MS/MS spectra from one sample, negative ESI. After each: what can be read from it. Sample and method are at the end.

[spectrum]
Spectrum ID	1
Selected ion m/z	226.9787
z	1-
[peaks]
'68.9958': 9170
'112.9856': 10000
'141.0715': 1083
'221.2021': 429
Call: Ion formula probably C4HF6O4-. Eluted at 1.4 min. Collision energy 57.
Peaks: 68.9958 CF3-; 112.9856 C2F3O2-

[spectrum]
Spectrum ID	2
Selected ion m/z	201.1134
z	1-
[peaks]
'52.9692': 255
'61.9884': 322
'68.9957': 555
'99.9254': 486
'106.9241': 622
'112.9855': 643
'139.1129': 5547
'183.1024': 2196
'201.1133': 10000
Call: C10H17O4-; most likely C10H18O4 as [M-H]-. No structure assigned. Likely class: Fatty Acyls. Eluted at 1.4 min. Collision energy 57.
Structure candidates for C10H18O4 [M-H]-, most likely first: Sebacic acid, O=C(O)CCCCCCCCC(=O)O 0.30; not listed 0.70
Peaks: 139.1129 C9H15O- (loss of CH2O3); 183.1024 C10H15O3- (loss of H2O); 201.1133 C10H17O4- precursor

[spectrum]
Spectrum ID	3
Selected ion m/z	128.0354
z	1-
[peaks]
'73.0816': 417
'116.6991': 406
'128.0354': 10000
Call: The ion is C5H6NO3-. This scan alone may not settle the call. Eluted at 1.4 min. Collision energy 57.

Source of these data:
Organism listed for the study: Eggerthella lenta
MS platform: Thermo Q Exactive HF hybrid Orbitrap
Sample metadata: material: Bacterial culture supernatant; arg group: R; strain: 2243; time: 56; chromatography: HILIC; ACQUITY UPLC BEH Amide (150 x 2.1mm,1.7um)
Title: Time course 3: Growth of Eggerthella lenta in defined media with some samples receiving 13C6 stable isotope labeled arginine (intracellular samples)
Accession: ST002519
